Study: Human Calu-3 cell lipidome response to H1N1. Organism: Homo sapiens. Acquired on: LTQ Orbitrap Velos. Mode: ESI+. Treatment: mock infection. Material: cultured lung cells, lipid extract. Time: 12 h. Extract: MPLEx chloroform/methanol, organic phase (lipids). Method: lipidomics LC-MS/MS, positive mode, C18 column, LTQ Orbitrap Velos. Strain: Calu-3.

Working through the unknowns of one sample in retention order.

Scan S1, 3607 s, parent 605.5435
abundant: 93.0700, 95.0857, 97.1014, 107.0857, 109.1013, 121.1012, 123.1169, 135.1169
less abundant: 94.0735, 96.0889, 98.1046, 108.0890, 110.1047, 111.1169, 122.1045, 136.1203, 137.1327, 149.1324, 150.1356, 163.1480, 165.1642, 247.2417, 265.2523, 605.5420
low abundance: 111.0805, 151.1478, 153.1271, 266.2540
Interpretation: Fragments with one fitting formula: 165.1642 C12H21+, 163.1480 C12H19+, 149.1324 C11H17+, 137.1327 C10H17+, 135.1169 C10H15+, 123.1169 C9H15+, 121.1012 C9H13+, 111.1169 C8H15+, 109.1013 C8H13+, 107.0857 C8H11+, 97.1014 C7H13+, 95.0857 C7H11+, 93.0700 C7H9+.

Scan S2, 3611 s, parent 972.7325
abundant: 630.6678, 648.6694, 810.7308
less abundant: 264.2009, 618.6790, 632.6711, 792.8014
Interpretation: Ion formula probably C54H102NO13+. Another ion of the same compound would help confirm this. (p = 0.88)

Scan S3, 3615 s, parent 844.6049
abundant: 184.0730 [C5H15NO4P+], 659.5957 [C43H79O4+]
less abundant: 146.9819, 661.5554, 785.5430
low abundance: 185.0769
Interpretation: Ion formula probably C46H87NO10P+. (p = 0.66)

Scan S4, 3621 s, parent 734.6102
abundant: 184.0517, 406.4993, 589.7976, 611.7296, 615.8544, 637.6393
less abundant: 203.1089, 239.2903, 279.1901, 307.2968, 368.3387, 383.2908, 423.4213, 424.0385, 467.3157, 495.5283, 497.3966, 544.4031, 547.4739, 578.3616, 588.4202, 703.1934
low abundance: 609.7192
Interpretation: Ion formula probably C41H85NO7P+. This scan alone may not settle the call.

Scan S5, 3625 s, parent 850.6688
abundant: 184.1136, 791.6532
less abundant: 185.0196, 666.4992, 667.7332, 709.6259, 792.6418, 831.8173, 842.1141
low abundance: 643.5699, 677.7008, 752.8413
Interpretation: Ion formula probably C50H93NO7P+. This scan alone may not settle the call.

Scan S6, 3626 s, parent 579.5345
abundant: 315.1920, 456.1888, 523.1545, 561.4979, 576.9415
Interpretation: Ion formula probably C37H71O4+. This scan alone may not settle the call.

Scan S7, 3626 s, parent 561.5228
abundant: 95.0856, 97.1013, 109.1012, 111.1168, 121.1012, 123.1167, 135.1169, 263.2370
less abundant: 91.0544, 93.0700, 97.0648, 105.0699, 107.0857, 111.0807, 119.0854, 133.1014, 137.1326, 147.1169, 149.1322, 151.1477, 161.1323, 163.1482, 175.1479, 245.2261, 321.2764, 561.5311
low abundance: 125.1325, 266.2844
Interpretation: Candidate ion formulas, none certain: C37H69O3+, score 0.84. Under C37H69O3+: fragment formulas: 263.2370 C18H31O+, 245.2261 C18H29+, 175.1479 C13H19+, 163.1482 C12H19+, 161.1323 C12H17+, 151.1477 C11H19+, 149.1322 C11H17+, 147.1169 C11H15+, 137.1326 C10H17+, 135.1169 C10H15+, 133.1014 C10H13+, 125.1325 C9H17+, 123.1167 C9H15+, 121.1012 C9H13+, 119.0854 C9H11+, 111.1168 C8H15+, 111.0807 C7H11O+, 109.1012 C8H13+, 107.0857 C8H11+, 105.0699 C8H9+, 97.1013 C7H13+, 97.0648 C6H9O+, 95.0856 C7H11+, 93.0700 C7H9+, 91.0544 C7H7+.

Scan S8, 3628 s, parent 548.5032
abundant: 107.0491 [C7H7O+], 149.0597 [C9H9O2+]
less abundant: 163.1116 [C11H15O+], 167.0709 [C9H11O3+]
Interpretation: [M+NH4]+ of C35H62O3; probably Irganox 1076, CCCCCCCCCCCCCCCCCCOC(=O)CCc1cc(C(C)(C)C)c(O)c(C(C)(C)C)c1 or a near isomer. (p = 0.80).
Candidates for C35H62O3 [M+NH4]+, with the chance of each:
- Irganox 1076, CCCCCCCCCCCCCCCCCCOC(=O)CCc1cc(C(C)(C)C)c(O)c(C(C)(C)C)c1: 0.80
- other: 0.20

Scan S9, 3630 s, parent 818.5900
abundant: 184.0026, 633.6599, 759.5870 [C43H84O8P+]
less abundant: 434.4099, 490.4725, 492.4093, 635.6318 [C42H83O3+], 638.7637, 656.8325, 677.7152, 695.5889, 720.5615, 775.7347, 800.7877
low abundance: 788.9236
Interpretation: Ion formula probably C44H85NO10P+. (p = 0.53)

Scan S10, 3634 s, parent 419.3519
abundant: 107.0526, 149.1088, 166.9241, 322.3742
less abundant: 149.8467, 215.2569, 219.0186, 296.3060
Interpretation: Ion formula probably C27H47O3+. This scan alone may not settle the call. Much of the strong signal is not assigned to this ion.

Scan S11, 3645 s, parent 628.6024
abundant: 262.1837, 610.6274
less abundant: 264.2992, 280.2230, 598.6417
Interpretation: Reads as inorganic or metal-containing ion. (p = 0.80)

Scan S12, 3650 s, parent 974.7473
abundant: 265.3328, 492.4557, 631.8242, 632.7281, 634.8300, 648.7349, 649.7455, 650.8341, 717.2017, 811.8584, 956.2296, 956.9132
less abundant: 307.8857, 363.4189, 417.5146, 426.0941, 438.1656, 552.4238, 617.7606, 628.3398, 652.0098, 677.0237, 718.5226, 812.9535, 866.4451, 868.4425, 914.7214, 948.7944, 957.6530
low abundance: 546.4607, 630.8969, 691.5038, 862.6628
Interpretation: Ion formula probably C54H104NO13+. This scan alone may not settle the call.

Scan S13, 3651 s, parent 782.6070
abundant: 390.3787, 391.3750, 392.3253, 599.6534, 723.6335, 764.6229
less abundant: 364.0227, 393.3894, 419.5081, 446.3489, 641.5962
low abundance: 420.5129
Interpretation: Ion formula probably C45H85NO7P+.

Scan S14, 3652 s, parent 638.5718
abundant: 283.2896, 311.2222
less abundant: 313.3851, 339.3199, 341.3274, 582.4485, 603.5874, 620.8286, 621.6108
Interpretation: Composition C39H76NO5+; not identified further. This scan alone may not settle the call.

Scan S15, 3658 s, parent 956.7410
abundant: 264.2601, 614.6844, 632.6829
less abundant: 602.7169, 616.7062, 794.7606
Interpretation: Composition C54H102NO12+; not identified further. This scan alone may not settle the call.

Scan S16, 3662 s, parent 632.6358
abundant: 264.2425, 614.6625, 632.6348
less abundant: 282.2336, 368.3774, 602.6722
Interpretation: Reads as inorganic or metal-containing ion. (p = 0.80)
